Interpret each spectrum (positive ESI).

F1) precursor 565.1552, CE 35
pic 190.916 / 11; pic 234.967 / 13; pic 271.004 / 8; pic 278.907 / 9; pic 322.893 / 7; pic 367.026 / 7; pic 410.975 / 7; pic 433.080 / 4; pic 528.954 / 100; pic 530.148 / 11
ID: Best ion formula, uncertain: C26H29O14+. A better scan would help confirm this. Much of the strong signal is not assigned to this ion. The spectrum may be mixed. tR 2874 s.

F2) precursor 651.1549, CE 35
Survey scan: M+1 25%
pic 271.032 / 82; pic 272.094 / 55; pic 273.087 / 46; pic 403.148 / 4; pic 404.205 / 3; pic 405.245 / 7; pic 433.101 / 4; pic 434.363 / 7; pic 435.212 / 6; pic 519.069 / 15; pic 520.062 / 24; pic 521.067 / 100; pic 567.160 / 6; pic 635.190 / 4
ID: Best ion formula, uncertain: C29H31O17+. A better scan would help confirm this. tR 2875 s.

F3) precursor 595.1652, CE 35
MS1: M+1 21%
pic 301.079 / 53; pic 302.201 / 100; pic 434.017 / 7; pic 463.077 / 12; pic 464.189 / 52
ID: The ion is C27H31O15+. A better scan would help confirm this. tR 2858 s.

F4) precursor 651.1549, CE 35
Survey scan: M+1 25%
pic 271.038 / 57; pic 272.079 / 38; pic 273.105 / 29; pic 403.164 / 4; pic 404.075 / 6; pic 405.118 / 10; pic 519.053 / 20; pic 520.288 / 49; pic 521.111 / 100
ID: Best ion formula, uncertain: C29H31O17+. A better scan would help confirm this. tR 2878 s.

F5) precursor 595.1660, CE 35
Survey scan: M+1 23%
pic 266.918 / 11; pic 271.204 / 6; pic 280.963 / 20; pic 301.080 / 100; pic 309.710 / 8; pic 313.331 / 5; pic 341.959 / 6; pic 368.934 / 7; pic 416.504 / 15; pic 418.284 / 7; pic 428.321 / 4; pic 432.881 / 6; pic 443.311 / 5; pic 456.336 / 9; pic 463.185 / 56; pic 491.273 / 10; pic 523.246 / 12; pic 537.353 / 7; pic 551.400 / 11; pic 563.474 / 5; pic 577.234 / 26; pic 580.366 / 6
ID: Formula candidates: C19H37N2O15P2+ (score 0.11, explains 42%). tR 2877 s.

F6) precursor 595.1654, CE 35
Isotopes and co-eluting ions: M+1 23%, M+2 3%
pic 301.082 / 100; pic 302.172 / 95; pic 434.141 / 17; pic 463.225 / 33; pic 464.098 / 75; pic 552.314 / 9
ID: The ion is C27H31O15+. A better scan would help confirm this. tR 2855 s.

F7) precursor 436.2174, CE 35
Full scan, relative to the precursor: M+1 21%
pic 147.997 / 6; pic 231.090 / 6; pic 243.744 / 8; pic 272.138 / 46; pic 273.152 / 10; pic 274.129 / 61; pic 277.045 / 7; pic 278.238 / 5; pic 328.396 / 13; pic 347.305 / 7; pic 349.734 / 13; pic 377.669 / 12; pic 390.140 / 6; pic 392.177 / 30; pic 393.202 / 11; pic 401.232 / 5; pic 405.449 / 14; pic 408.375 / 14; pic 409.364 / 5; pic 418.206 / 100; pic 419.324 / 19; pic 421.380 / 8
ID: Mass differences fit H2O to 418.206. tR 2849 s.

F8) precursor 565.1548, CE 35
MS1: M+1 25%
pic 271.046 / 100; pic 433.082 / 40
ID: Best ion formula, uncertain: C26H29O14+. A better scan would help confirm this. tR 2848 s.

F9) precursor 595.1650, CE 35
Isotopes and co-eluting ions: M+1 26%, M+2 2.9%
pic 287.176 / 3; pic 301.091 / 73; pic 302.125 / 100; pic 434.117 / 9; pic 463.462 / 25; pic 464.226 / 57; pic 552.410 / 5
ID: Best ion formula, uncertain: C27H31O15+. A better scan would help confirm this. Much of the strong signal is not assigned to this ion. tR 2856 s.

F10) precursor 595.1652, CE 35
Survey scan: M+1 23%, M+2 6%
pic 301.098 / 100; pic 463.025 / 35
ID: The ion is C27H31O15+. A better scan would help confirm this. tR 2852 s.

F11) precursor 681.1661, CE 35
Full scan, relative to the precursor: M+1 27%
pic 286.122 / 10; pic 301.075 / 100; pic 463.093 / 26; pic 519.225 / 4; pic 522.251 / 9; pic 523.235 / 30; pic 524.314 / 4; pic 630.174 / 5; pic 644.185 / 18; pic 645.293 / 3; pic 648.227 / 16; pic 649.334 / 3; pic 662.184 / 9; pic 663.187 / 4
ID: Best ion formula, uncertain: C30H33O18+. (p = 0.63). tR 2880 s.
Chance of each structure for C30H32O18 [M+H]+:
- Chrysoeriol 7-O-(6''-malonyl-apiosyl-glucoside), COc1cc(-c2cc(=O)c3c(O)cc(OC4OC(COC(=O)CC(=O)O)C(O)C(O)C4OC4OCC(O)(CO)C4O)cc3o2)ccc1O: 0.30
- something else: 0.70

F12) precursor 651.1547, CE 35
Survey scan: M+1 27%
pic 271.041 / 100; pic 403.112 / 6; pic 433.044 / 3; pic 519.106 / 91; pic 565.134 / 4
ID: Best ion formula, uncertain: C29H31O17+. A better scan would help confirm this. tR 2882 s.

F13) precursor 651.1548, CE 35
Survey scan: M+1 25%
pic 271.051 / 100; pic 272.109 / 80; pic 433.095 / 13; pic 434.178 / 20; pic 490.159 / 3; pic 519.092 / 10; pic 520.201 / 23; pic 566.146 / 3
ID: Best ion formula, uncertain: C29H31O17+. A better scan would help confirm this. Much of the strong signal is not assigned to this ion. tR 2863 s.

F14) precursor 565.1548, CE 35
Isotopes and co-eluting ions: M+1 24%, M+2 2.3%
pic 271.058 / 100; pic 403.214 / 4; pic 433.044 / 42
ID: Best ion formula, uncertain: C26H29O14+. A better scan would help confirm this. tR 2846 s.

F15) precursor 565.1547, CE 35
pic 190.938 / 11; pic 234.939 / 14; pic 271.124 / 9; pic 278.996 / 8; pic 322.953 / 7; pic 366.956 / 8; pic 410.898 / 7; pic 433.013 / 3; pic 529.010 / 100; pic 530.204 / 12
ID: Best ion formula, uncertain: C26H29O14+. A better scan would help confirm this. Much of the strong signal is not assigned to this ion. The spectrum may be mixed. tR 2873 s.

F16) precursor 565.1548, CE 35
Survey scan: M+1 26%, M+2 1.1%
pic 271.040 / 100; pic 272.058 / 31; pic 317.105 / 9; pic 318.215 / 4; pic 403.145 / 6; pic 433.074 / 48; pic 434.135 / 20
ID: Best ion formula, uncertain: C26H29O14+. A better scan would help confirm this. (p = 0.88). tR 2841 s.

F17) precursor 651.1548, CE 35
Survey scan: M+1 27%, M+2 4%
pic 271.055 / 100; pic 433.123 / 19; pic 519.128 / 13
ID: Best ion formula, uncertain: C29H35Cl2N6O3S2+. What was isolated is the M+2 isotope of that ion. (p = 0.53). tR 2859 s.

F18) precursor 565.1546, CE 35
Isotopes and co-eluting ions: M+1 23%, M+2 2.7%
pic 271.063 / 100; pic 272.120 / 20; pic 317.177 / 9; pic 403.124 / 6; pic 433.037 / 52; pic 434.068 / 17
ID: Best ion formula, uncertain: C26H29O14+. A better scan would help confirm this. Much of the strong signal is not assigned to this ion. tR 2843 s.

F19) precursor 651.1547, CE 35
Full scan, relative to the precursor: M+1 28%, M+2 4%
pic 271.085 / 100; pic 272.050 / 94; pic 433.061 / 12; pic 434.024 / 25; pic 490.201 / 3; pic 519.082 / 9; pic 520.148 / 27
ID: Best ion formula, uncertain: C29H31O17+. A better scan would help confirm this. Much of the strong signal is not assigned to this ion. tR 2861 s.

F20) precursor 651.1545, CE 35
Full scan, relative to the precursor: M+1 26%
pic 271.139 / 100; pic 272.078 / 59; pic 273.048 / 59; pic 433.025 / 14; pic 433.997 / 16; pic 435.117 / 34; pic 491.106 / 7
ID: Best ion formula, uncertain: C29H31O17+. A better scan would help confirm this. tR 2840 s.

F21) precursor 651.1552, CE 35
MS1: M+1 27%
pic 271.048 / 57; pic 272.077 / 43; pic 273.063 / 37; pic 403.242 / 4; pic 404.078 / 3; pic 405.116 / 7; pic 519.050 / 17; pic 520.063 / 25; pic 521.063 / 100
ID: Best ion formula, uncertain: C29H31O17+. A better scan would help confirm this. Much of the strong signal is not assigned to this ion. tR 2876 s.

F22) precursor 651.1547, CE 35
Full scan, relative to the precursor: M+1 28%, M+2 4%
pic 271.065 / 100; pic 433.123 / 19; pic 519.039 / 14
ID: Best ion formula, uncertain: C29H31O17+. A better scan would help confirm this. (p = 0.81). tR 2861 s.
Chance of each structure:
- Apigenin 7-O-(6''-malonyl-apiosyl-glucoside), O=C(O)CC(=O)OCC1OC(OCC2OC(Oc3cc(O)c4c(=O)cc(-c5ccc(O)cc5)oc4c3)C(O)C(O)C2O)C(O)C1O as [M+H]+: 0.13
- O=C(O)CC(=O)OCC1OC(Oc2cc3c(O)cc(O)cc3[o+]c2-c2ccc(O)cc2)C(OC2OCC(O)C(O)C2O)C(O)C1O as [M]+: 0.05
- Malonylapiin, O=C(O)CC(=O)OCC1OC(Oc2cc(O)c3c(=O)cc(-c4ccc(O)cc4)oc3c2)C(OC2OCC(O)(CO)C2O)C(O)C1O as [M+H]+: 0.05
- something else: 0.77

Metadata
Listed for the study as a whole: Petroselinum crispum, blank sample
Acquired on: LTQ-FT (Thermo Fisher Scientific)
Run details: cultivar: Paramount; organism: Petroselinum crispum; treatment: greenhouse grown
Dataset: LC-MS analysis of parsley
